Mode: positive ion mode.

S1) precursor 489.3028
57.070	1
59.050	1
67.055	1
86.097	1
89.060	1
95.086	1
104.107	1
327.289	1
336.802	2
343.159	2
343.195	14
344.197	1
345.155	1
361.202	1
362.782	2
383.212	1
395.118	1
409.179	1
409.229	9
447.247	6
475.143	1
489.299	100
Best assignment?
Small ions: 104.107 C5H14NO+, 95.086 C7H11+, 89.060 C4H9O2+, 86.097 C5H12N+, 67.055 C5H7+, 59.050 C3H7O+, 57.070 C4H9+. No formula scored well. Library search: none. tR 1779 s.

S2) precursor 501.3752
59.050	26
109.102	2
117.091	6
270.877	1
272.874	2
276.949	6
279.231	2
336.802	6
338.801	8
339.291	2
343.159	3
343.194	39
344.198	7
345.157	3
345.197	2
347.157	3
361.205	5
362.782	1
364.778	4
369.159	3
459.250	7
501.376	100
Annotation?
Best ion formula, uncertain: C26H54NaO7+. This ion alone may not settle the call. tR 1781 s.

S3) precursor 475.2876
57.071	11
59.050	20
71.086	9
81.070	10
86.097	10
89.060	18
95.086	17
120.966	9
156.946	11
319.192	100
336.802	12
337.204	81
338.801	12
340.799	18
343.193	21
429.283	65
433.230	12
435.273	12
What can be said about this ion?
Neutral losses: CH2O2 to 429.283. Small ions: 95.086 C7H11+, 89.060 C4H9O2+, 86.097 C5H12N+, 81.070 C6H9+, 71.086 C5H11+, 57.071 C4H9+. No formula scored well. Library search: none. tR 1780 s.

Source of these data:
Species: Vulcanidas insolatus
Instrument: Q Exactive
Preparation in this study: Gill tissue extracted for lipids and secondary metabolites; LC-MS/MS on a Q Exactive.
Material: gill tissue
Data set: Bathymodiolus comp
